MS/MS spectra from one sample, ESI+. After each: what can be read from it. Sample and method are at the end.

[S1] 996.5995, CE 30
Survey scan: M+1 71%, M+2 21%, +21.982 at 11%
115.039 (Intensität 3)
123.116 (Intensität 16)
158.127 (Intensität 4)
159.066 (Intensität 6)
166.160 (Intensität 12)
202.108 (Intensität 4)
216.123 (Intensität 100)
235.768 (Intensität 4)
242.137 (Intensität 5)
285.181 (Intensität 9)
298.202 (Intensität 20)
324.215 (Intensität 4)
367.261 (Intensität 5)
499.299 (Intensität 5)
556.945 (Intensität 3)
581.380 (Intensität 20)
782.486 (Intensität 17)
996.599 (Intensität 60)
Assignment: Small ions: 159.066 C8H7N4+, 123.116 C9H15+. No confident formula. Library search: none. Eluted at 175 s.

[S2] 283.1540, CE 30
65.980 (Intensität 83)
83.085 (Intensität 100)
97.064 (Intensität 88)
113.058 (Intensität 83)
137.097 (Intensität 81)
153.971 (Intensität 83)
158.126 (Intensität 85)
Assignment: Ion formula C15H23O5+; adduct and structure open. May be an in-source fragment. The spectrum may be mixed. Eluted at 175 s.

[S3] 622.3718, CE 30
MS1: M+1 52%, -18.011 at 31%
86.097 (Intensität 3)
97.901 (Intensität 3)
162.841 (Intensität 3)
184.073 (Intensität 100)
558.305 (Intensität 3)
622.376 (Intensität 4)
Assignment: A weak lead: PC 22:2;O2, C30H56NO10P, [M+H]+. Confidence 0.69. Eluted at 172 s.
Peak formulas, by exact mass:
- m/z 622.376 C30H57NO10P+ (precursor)
- m/z 184.073 C5H15NO4P+

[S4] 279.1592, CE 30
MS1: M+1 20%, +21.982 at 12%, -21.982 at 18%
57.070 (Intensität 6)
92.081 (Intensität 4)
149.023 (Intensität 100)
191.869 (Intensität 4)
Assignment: Ion C16H23O4+, likely [M+H]+ of C16H22O4; structure open. Likely class: Benzene and substituted derivatives. Confidence 0.73. Eluted at 175 s.
Chance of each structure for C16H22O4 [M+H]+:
- Dibutyl phthalate, CCCCOC(=O)c1ccccc1C(=O)OCCCC, p=0.26
- Diisobutyl phthalate, CC(C)COC(=O)c1ccccc1C(=O)OCC(C)C, p=0.16
- Octyl hydrogen phthalate, CCCCCCCCOC(=O)c1ccccc1C(=O)O, p=0.04
- something else, p=0.54
Peak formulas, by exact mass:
- m/z 149.023 C8H5O3+
- m/z 57.070 C4H9+

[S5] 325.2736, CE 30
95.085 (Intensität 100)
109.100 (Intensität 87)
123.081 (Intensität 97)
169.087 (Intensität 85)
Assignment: Ion formula probably C20H37O3+. Confidence 0.78. The spectrum may be mixed. Eluted at 173 s.
Peak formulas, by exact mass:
- m/z 123.081 C8H11O+
- m/z 109.100 C8H13+
- m/z 95.085 C7H11+

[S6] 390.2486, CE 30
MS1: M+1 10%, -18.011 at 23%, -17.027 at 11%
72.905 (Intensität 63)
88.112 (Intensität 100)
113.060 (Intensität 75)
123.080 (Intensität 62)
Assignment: Ion formula probably C19H36NO7+. This scan alone may not settle the call. Confidence 0.82. Eluted at 173 s.
Peak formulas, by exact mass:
- m/z 123.080 C8H11O+
- m/z 113.060 C6H9O2+
- m/z 88.112 C5H14N+

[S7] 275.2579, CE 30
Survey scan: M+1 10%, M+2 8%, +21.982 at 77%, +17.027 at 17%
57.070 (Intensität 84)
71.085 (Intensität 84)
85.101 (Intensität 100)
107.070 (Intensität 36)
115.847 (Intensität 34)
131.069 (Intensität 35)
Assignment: Ion C16H35O3+, likely [M+H]+ of C16H34O3; structure open. This scan alone may not settle the call. Confidence 0.92. Eluted at 175 s.
Chance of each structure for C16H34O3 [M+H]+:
- 1-(1-decoxypropan-2-yloxy)propan-2-ol, CCCCCCCCCCOCC(C)OCC(C)O, p=0.10
- CC(C)CCCC(C)CCOCC(C)OCC(C)O (in silico), p=0.07
- something else, p=0.83
Peak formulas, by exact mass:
- m/z 107.070 C4H11O3+
- m/z 85.101 C6H13+
- m/z 71.085 C5H11+
- m/z 57.070 C4H9+

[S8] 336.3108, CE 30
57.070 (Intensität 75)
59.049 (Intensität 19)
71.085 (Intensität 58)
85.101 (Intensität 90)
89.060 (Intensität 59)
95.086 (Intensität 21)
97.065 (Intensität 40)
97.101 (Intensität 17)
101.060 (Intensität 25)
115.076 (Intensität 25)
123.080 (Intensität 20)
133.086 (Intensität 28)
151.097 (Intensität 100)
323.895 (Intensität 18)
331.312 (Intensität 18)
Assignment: Likely Triethylene Glycol Monododecyl Ether, CCCCCCCCCCCCOCCOCCOCCO or a close isomer (C18H38O4, [M+NH4]+). Likely class: Organooxygen compounds. Confidence 0.74. The spectrum may be mixed. Eluted at 173 s.
Chance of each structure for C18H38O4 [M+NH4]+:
- Triethylene Glycol Monododecyl Ether, CCCCCCCCCCCCOCCOCCOCCO, p=0.74
- 2-[2-[2-(10-methylundecoxy)ethoxy]ethoxy]ethanol, CC(C)CCCCCCCCCOCCOCCOCCO, p=0.03
- something else, p=0.23
Peak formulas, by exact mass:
- m/z 151.097 C6H15O4+
- m/z 123.080 C8H11O+
- m/z 115.076 C6H11O2+
- m/z 101.060 C5H9O2+
- m/z 97.101 C7H13+
- m/z 97.065 C6H9O+
- m/z 95.086 C7H11+
- m/z 85.101 C6H13+
- m/z 71.085 C5H11+
- m/z 59.049 C3H7O+
- m/z 57.070 C4H9+

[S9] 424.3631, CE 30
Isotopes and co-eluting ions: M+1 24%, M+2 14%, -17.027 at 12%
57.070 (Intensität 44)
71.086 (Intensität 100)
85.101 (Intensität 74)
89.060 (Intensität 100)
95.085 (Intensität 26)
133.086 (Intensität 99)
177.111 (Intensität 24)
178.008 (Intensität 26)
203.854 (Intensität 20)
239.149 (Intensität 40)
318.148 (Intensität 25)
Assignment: Likely Laureth-5, CCCCCCCCCCCCOCCOCCOCCOCCOCCO or a close isomer (C22H46O6, [M+NH4]+). Confidence 0.70. Eluted at 176 s.
Chance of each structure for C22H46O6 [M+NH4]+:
- Laureth-5, CCCCCCCCCCCCOCCOCCOCCOCCOCCO, p=0.70
- something else, p=0.30
Peak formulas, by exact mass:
- m/z 239.149 C10H23O6+
- m/z 95.085 C7H11+
- m/z 85.101 C6H13+
- m/z 71.086 C5H11+
- m/z 57.070 C4H9+

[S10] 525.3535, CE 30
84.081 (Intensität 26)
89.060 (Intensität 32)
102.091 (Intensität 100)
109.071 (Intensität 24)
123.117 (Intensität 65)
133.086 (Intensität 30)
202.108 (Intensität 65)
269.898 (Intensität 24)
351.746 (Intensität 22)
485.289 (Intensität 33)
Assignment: Small ions: 133.086 C6H13O3+, 123.117 C9H15+, 102.091 C5H12NO+, 89.060 C4H9O2+, 84.081 C5H10N+. Commonly read as 133.086 (polyethylene glycol unit), 89.060 (polyethylene glycol unit), 84.081 (lysine or pipecolate immonium), though other structures fit. No confident formula. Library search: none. The spectrum may be mixed. Eluted at 175 s.

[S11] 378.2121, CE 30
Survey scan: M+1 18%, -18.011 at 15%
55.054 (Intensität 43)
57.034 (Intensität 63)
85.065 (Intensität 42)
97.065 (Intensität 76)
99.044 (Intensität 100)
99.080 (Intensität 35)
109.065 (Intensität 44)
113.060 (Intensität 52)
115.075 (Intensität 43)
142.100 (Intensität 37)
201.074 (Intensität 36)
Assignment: Ion C17H32NO8+, likely [M+NH4]+ of C17H28O8; structure open. Confidence 0.86. Eluted at 176 s.
Chance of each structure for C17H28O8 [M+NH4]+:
- C(OCC(COCC1CO1)(COCC1CO1)COCC1CO1)C1CO1, p=0.28
- CCC(=O)OCC(COC(=O)CC)(COC(=O)CC)COC(=O)CC, p=0.05
- something else, p=0.67
Peak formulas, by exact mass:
- m/z 201.074 C9H13O5+
- m/z 115.075 C6H11O2+
- m/z 113.060 C6H9O2+
- m/z 109.065 C7H9O+
- m/z 99.080 C6H11O+
- m/z 99.044 C5H7O2+
- m/z 97.065 C6H9O+
- m/z 85.065 C5H9O+
- m/z 57.034 C3H5O+
- m/z 55.054 C4H7+

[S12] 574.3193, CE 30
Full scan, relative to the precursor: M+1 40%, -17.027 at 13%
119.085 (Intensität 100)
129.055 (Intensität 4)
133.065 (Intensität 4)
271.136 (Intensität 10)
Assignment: Small ions: 119.085 C9H11+. Ranked ion formulas (unconfirmed): C32H48NO6S+, score 0.41. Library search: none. Eluted at 173 s.

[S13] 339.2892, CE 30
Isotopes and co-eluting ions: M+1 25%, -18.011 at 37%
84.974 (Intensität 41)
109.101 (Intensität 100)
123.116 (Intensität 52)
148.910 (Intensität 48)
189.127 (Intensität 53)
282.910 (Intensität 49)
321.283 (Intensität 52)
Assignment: Ion formula probably C21H39O3+. May be an in-source fragment. Eluted at 173 s.

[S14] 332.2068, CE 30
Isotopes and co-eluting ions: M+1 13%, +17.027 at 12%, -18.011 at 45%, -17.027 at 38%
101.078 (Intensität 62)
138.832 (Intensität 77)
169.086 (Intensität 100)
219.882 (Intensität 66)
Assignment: Ion formula probably C16H30NO6+. This scan alone may not settle the call. Much of the strong signal is not assigned to this ion. Eluted at 176 s.

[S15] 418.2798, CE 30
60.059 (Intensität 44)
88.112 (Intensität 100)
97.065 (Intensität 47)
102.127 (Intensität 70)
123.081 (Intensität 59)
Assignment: Ion formula probably C21H40NO7+. This scan alone may not settle the call. Confidence 0.70. The spectrum may be mixed. Eluted at 177 s.
Peak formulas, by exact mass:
- m/z 123.081 C8H11O+
- m/z 102.127 C6H16N+
- m/z 97.065 C6H9O+
- m/z 88.112 C5H14N+

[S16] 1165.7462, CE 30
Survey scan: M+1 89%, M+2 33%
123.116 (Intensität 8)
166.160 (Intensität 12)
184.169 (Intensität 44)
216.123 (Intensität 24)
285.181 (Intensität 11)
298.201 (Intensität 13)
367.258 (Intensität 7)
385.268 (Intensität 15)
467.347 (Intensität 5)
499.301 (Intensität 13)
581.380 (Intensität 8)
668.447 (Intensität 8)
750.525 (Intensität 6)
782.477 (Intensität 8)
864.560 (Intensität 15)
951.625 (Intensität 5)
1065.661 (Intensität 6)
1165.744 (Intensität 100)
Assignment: Small ions: 123.116 C9H15+. No confident formula. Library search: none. Eluted at 175 s.

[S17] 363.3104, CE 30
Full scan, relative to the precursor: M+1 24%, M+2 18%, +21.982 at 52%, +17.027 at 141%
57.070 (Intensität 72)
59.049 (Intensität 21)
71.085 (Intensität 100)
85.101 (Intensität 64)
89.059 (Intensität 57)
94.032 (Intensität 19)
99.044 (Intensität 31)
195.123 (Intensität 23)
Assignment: Likely 3,6,9,12-Tetraoxatetracosan-1-ol, CCCCCCCCCCCCOCCOCCOCCOCCO or a close isomer (C20H42O5, [M+H]+). Confidence 0.85. Eluted at 176 s.
Chance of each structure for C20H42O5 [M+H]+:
- 3,6,9,12-Tetraoxatetracosan-1-ol, CCCCCCCCCCCCOCCOCCOCCOCCO, p=0.85
- something else, p=0.15
Peak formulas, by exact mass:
- m/z 99.044 C5H7O2+
- m/z 85.101 C6H13+
- m/z 71.085 C5H11+
- m/z 59.049 C3H7O+
- m/z 57.070 C4H9+

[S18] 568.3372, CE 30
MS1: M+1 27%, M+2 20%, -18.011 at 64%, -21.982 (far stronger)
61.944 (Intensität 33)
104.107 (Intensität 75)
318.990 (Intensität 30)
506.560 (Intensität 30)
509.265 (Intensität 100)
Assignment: Ion formula probably C28H52NNaO7P+. Eluted at 177 s.

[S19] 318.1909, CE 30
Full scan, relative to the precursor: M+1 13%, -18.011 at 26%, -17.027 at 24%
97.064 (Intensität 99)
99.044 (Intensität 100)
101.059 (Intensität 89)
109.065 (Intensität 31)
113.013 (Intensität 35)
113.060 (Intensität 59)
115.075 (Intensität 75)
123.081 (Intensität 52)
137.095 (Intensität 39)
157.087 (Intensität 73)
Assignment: Ion C15H28NO6+, likely [M+NH4]+ of C15H24O6; structure open. Confidence 0.88. Eluted at 173 s.
Peak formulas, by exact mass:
- m/z 157.087 C8H13O3+
- m/z 137.095 C9H13O+
- m/z 123.081 C8H11O+
- m/z 115.075 C6H11O2+
- m/z 113.060 C6H9O2+
- m/z 109.065 C7H9O+
- m/z 101.059 C5H9O2+
- m/z 99.044 C5H7O2+
- m/z 97.064 C6H9O+

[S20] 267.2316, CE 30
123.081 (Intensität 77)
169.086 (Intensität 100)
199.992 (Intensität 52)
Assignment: Ion formula C17H31O2+; adduct and structure open. This scan alone may not settle the call. The spectrum may be mixed. Eluted at 172 s.

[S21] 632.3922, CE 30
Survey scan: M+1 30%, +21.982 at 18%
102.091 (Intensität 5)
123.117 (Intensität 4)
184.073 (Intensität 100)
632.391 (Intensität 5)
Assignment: Ion formula C32H59NO9P+; adduct and structure open. This scan alone may not settle the call. Confidence 0.91. Eluted at 174 s.
Peak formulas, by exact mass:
- m/z 632.391 C32H59NO9P+ (precursor)
- m/z 184.073 C5H15NO4P+
- m/z 102.091 C5H12NO+

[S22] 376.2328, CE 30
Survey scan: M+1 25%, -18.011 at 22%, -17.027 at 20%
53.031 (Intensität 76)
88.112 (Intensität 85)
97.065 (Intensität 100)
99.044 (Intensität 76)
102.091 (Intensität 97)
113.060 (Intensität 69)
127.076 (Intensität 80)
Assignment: Ion formula probably C18H34NO7+. This scan alone may not settle the call. Confidence 0.89. Eluted at 173 s.
Peak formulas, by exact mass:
- m/z 113.060 C6H9O2+
- m/z 102.091 C5H12NO+
- m/z 99.044 C5H7O2+
- m/z 97.065 C6H9O+
- m/z 88.112 C5H14N+

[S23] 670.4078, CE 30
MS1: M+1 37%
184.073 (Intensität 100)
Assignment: Ion formula probably C35H61NO9P+. This scan alone may not settle the call. Confidence 0.82. Eluted at 176 s.
Peak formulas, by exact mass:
- m/z 184.073 C5H15NO4P+

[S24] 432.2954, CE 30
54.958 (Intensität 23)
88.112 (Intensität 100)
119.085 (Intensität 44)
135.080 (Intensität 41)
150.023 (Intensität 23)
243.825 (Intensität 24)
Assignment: Ion formula probably C22H42NO7+. This scan alone may not settle the call. Confidence 0.71. The spectrum may be mixed. Eluted at 175 s.
Peak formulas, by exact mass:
- m/z 135.080 C9H11O+
- m/z 119.085 C9H11+
- m/z 88.112 C5H14N+

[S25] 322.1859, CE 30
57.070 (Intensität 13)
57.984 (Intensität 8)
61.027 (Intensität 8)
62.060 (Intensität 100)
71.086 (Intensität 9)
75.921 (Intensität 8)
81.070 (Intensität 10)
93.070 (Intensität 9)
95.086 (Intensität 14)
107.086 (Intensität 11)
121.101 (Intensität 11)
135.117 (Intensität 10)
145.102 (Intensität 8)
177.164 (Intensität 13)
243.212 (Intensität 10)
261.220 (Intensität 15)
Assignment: Ion formula probably C14H28NO7+. Confidence 0.54. The spectrum may be mixed. Eluted at 174 s.
Peak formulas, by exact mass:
- m/z 177.164 C13H21+
- m/z 145.102 C11H13+
- m/z 135.117 C10H15+
- m/z 121.101 C9H13+
- m/z 107.086 C8H11+
- m/z 95.086 C7H11+
- m/z 93.070 C7H9+
- m/z 81.070 C6H9+
- m/z 71.086 C5H11+
- m/z 62.060 C2H8NO+
- m/z 57.070 C4H9+

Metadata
Source: Caenorhabditis elegans
Instrument: Thermo Orbitrap ID-X Tribrid
Material: whole worms (day 1 adults)
Medium: NGM plates with OP50, 51 mM NaCl
Time: day 1 adult
Method: positive mode lipidomics, C18
Genotype: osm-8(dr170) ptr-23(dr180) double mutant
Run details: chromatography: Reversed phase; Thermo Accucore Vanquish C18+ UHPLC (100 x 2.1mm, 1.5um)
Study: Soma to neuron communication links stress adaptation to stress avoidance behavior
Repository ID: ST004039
